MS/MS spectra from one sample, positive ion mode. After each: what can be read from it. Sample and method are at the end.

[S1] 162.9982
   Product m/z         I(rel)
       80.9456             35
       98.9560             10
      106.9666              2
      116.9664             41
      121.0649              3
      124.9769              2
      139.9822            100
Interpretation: Likely inorganic or metal-containing ion. RT 386 s.

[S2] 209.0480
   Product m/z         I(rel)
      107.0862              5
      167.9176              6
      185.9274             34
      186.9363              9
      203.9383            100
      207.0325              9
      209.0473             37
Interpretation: Likely inorganic or metal-containing ion. RT 389 s.

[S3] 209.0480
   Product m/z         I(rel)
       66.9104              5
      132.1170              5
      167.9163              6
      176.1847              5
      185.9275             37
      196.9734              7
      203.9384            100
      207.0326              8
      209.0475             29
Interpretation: Likely inorganic or metal-containing ion. RT 394 s.

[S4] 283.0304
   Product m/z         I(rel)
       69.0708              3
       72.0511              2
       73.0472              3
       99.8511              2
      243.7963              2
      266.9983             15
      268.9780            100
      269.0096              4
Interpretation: Likely inorganic or metal-containing ion. RT 395 s.

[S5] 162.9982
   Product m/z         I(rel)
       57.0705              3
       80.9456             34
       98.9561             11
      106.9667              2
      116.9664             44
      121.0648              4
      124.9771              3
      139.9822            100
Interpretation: Likely inorganic or metal-containing ion. RT 397 s.

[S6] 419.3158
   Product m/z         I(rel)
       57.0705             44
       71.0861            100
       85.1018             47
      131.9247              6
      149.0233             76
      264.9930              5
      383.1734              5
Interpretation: Ranked ion formulas (unconfirmed): C26H43O4+ (65% of fragment height). Top candidate: [M+H]+ of C26H42O4. If C26H43O4+: fragments: 149.0233 C8H5O3+, 85.1018 C6H13+, 71.0861 C5H11+, 57.0705 C4H9+. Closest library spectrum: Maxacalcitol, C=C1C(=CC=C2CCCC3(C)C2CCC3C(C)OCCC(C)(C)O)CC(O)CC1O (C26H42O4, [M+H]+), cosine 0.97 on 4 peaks; too weak to name it. RT 397 s.

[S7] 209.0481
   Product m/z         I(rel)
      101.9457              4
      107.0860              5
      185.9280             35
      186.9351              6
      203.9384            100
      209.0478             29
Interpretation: Likely inorganic or metal-containing ion. A better scan would help confirm this. RT 400 s.

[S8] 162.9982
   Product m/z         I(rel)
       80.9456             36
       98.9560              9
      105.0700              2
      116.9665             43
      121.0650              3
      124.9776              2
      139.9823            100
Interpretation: Likely inorganic or metal-containing ion. RT 402 s.

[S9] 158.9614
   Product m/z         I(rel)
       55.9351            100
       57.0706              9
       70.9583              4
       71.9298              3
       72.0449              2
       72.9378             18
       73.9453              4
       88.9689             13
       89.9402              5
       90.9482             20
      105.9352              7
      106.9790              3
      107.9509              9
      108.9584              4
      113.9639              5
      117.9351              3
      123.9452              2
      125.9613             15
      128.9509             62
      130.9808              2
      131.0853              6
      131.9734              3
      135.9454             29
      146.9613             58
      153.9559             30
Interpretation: Likely inorganic or metal-containing ion. RT 403 s.

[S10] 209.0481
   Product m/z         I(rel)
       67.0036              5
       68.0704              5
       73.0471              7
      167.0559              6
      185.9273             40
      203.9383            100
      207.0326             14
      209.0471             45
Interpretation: Likely inorganic or metal-containing ion. RT 405 s.

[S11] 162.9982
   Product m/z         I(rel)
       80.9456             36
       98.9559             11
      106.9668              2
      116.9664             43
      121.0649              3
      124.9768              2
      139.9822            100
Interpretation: Likely inorganic or metal-containing ion. RT 407 s.

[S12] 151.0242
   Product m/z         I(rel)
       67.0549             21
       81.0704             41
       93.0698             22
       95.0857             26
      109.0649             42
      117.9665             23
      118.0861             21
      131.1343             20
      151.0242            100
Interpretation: Best ion formula, uncertain: C4H7O6+. May be an in-source fragment. Some main peaks are unassigned, so the spectrum may be mixed. RT 408 s.

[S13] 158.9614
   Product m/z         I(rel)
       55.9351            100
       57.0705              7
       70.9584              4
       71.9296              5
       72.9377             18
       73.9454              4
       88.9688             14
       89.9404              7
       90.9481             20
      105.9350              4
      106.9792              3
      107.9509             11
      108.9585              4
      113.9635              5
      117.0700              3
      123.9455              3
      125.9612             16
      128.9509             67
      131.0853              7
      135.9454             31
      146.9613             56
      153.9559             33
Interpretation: Likely inorganic or metal-containing ion. RT 410 s.

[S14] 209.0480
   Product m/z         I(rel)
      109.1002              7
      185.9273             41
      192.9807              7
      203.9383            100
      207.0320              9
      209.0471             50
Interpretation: Likely inorganic or metal-containing ion. RT 410 s.

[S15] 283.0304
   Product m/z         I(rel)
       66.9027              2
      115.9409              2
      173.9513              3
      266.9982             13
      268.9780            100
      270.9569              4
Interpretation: Likely inorganic or metal-containing ion. RT 410 s.

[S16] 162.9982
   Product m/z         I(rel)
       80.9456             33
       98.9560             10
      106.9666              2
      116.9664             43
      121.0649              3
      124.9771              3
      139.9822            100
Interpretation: Likely inorganic or metal-containing ion. RT 412 s.

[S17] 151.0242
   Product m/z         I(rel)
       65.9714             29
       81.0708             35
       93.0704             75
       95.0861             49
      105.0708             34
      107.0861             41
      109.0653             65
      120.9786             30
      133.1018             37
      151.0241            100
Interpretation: Best ion formula, uncertain: C4H7O6+. May be an in-source fragment. Some main peaks are unassigned, so the spectrum may be mixed. RT 413 s.

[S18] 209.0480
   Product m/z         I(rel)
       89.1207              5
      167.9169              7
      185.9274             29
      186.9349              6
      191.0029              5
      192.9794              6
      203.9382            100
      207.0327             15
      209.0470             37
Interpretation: Likely inorganic or metal-containing ion. RT 415 s.

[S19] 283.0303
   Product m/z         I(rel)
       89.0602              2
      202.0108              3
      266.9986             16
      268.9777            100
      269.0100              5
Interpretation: Probably not a sample metabolite as such: iron adduct ion, FeC8H19O5S+. RT 416 s.

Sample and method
Organism or sample type: Phormidium molle SAG 26.99
Acquired on: Q Exactive HF
Extract: methanol-water (4:1)
Material: cell pellet
Method: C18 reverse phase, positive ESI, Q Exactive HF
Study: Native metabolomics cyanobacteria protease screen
